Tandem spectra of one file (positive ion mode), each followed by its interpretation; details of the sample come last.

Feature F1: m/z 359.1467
strong (>30%): 147.041 163.076 [C10H11O2+] 359.147 [C20H23O6+ (precursor)]
medium (5-30%): 99.067 141.054 [C7H9O3+] 143.069 [C7H11O3+] 149.043 [C5H9O5+] 153.091 [C9H13O2+] 163.037 [C9H7O3+] 163.157 164.079 177.116 181.084 [C10H13O3+] 183.139 207.178 237.126 [C17H17O+] 242.060 243.119 [C19H15+] 251.059 284.207 307.086 321.190 340.173 341.122 341.192 343.138 357.184 357.220
Interpretation: Tentative composition C20H23O6+. A better scan would help confirm this. Estimated probability 0.82. RT = 5.0 min

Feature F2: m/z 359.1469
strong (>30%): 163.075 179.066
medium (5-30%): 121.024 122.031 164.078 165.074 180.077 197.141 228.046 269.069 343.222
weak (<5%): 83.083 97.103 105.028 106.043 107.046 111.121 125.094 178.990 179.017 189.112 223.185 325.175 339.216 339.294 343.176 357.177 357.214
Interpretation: Tentative composition C20H23O6+. Much of the strong signal is not assigned to this ion. RT = 5.2 min

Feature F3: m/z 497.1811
strong (>30%): 497.177 [C25H30NaO9+ (precursor)]
medium (5-30%): 233.079 261.108 [C13H18NaO4+] 381.091 [C19H18NaO7+] 382.085
weak (<5%): 150.068 163.115 164.150 167.108 [C10H15O2+] 185.148 187.097 [C9H15O4+] 251.150 [C11H23O6+] 261.058 262.118 263.078 [C10H15O8+] 267.011 273.165 283.179 284.139 305.093 321.174 330.857 346.181 347.038 425.262 465.284 478.191 495.307
Interpretation: C25H30NaO9+; most likely C25H30O9 as [M+Na]+. No structure assigned. Likely class: Benzene and substituted derivatives. A better scan would help confirm this. Estimated probability 0.82. RT = 5.1 min

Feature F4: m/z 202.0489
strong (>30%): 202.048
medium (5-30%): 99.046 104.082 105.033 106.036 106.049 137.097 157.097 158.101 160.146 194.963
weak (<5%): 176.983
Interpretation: By mass alone: 106.049 C3H8NO3+, 104.082 C3H10N3O+, 99.046 C5H7O2+. RT = 5.0 min

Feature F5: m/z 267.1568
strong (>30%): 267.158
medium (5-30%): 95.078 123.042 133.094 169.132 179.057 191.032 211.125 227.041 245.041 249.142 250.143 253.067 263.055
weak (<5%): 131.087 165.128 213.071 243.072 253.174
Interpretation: Tentative composition C15H23O4+. A better scan would help confirm this. RT = 5.0 min

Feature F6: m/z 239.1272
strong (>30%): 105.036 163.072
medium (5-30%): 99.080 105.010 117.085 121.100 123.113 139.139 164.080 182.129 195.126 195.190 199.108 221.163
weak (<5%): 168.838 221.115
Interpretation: Ion formula C13H19O4+; adduct and structure open. A better scan would help confirm this. Much of the strong signal is not assigned to this ion. RT = 5.2 min

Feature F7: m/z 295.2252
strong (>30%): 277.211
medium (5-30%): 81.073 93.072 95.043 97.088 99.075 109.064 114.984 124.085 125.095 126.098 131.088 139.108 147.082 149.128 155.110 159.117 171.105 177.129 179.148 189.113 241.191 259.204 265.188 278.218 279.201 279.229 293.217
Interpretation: Ion formula C18H31O3+; adduct and structure open. RT = 5.2 min

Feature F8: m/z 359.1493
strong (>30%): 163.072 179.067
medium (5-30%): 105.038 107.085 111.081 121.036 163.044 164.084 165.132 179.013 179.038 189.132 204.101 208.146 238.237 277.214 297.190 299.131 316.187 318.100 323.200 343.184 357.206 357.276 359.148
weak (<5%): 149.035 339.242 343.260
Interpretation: C20H23O6+; most likely C20H22O6 as [M+H]+. No structure assigned. Much of the strong signal is not assigned to this ion. RT = 5.1 min

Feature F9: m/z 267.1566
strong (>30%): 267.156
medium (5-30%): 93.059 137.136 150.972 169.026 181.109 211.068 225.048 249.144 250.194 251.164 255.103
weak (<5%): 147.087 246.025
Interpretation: Tentative composition C15H23O4+. A better scan would help confirm this. RT = 5.1 min

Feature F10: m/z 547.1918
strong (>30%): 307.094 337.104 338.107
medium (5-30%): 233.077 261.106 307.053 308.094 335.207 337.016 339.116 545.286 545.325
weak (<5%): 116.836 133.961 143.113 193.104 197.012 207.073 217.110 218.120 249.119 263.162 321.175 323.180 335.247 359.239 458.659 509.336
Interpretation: Tentative formulas, best first: C26H31N2O11+ 0.09. RT = 5.0 min

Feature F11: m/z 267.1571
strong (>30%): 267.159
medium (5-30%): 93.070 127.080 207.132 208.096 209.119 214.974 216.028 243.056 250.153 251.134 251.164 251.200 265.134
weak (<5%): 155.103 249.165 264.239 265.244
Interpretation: Tentative composition C15H23O4+. A better scan would help confirm this. RT = 5.1 min

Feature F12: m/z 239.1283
strong (>30%): 105.037 163.075 [C10H11O2+ (C3H8O2 lost)]
medium (5-30%): 95.083 97.104 99.037 117.093 122.015 153.130 181.114 189.125 236.089 239.127 [C13H19O4+ (precursor)]
weak (<5%): 82.914 181.080 215.033 221.140 237.164
Interpretation: C13H19O4+; most likely C13H18O4 as [M+H]+. No structure assigned. Likely class: Benzene and substituted derivatives. A better scan would help confirm this. Estimated probability 0.93. RT = 5.2 min.
Possible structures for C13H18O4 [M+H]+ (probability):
1-(2-hydroxypropoxy)propan-2-yl benzoate, CC(O)COCC(C)OC(=O)c1ccccc1: 0.30
3-(3-hydroxypropoxy)propyl benzoate, O=C(OCCCOCCCO)c1ccccc1: 0.11
2-(2-hydroxypropoxy)propyl benzoate, CC(O)COC(C)COC(=O)c1ccccc1: 0.05
1-(1-hydroxypropan-2-yloxy)propan-2-yl benzoate, CC(CO)OCC(C)OC(=O)c1ccccc1: 0.05
2-(1-hydroxypropan-2-yloxy)propyl benzoate, CC(CO)OC(C)COC(=O)c1ccccc1: 0.03
other: 0.46

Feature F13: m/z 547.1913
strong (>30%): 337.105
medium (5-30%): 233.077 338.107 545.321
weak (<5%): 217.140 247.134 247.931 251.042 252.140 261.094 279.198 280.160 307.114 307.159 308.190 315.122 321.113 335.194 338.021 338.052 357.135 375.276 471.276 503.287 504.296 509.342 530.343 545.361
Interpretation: Tentative formulas, best first: C26H31N2O11+ 0.09. RT = 5.0 min

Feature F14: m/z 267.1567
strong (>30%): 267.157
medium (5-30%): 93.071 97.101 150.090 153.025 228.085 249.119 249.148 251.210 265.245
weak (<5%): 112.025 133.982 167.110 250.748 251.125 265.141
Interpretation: Tentative composition C15H23O4+. A better scan would help confirm this. RT = 5.1 min

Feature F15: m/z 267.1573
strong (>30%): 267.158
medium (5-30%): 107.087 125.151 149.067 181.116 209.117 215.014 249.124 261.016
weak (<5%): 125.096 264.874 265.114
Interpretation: Tentative composition C15H23O4+. A better scan would help confirm this. RT = 5.2 min

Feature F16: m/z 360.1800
strong (>30%): 163.074 [C10H11O2+] 179.069 [C10H11O3+]
medium (5-30%): 95.886 105.034 [C7H5O+] 106.046 121.032 147.117 [C11H15+] 153.135 165.081 167.072 [C9H11O3+] 171.105 175.111 [C12H15O+] 179.037 189.106 197.028 235.086 260.135 305.090 313.216 341.232 360.185 [C20H26NO5+ (precursor)]
weak (<5%): 164.070 [C9H10NO2+] 169.080 180.051 191.100 247.098 [C14H15O4+] 249.220 358.225
Interpretation: Tentative composition C20H26NO5+. Estimated probability 0.58. RT = 5.2 min.
Possible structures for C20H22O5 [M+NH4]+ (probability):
Di(propylene glycol) dibenzoate, CC(COCC(C)OC(=O)c1ccccc1)OC(=O)c1ccccc1: 0.14
other: 0.86

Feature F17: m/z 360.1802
strong (>30%): 163.076 [C10H11O2+]
medium (5-30%): 126.103 155.093 163.142 164.058 164.084 179.052 189.087 189.125 229.109 [C11H17O5+] 231.139 [C15H19O2+] 239.182 [C18H23+] 247.130 272.097 275.197 285.191 298.068 317.155 323.217 325.196 357.175
weak (<5%): 163.202 241.131 313.208 327.216 341.216
Interpretation: Tentative composition C20H26NO5+. A better scan would help confirm this. Estimated probability 0.84. RT = 5.2 min

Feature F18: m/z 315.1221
strong (>30%): 149.061 [C9H9O2+]
medium (5-30%): 105.036 150.064 279.234
weak (<5%): 249.250 259.085 295.230 298.286
Interpretation: [M+H]+ of C18H18O5, probably Diethylene glycol dibenzoate, O=C(OCCOCCOC(=O)c1ccccc1)c1ccccc1. A better scan would help confirm this. Estimated probability 0.87. RT = 5.1 min.
Possible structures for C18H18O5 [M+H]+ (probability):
Diethylene glycol dibenzoate, O=C(OCCOCCOC(=O)c1ccccc1)c1ccccc1: 0.87
other: 0.13

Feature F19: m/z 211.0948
strong (>30%): 105.035 [C7H5O+ benzoyl] 149.059 [C9H9O2+ (C2H6O2 lost)]
medium (5-30%): 99.050 106.035 119.091 149.013 149.026 150.065 175.164 182.981 211.095 [C11H15O4+ (precursor)]
weak (<5%): 135.116 149.098 150.805 151.111 195.114
Interpretation: [M+H]+ of C11H14O4, probably 2-(2-Hydroxyethoxy)ethyl benzoate, O=C(OCCOCCO)c1ccccc1. Likely class: Benzene and substituted derivatives. A better scan would help confirm this. Estimated probability 0.76. RT = 5.0 min.
Possible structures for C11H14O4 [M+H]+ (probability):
2-(2-Hydroxyethoxy)ethyl benzoate, O=C(OCCOCCO)c1ccccc1: 0.76
other: 0.24

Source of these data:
Organism: Homo sapiens
MS platform: maXis
Material: skin swab
Treatment: decomposition of donor body outdoors
Extract: 80% methanol
Clinical group: deceased
Method: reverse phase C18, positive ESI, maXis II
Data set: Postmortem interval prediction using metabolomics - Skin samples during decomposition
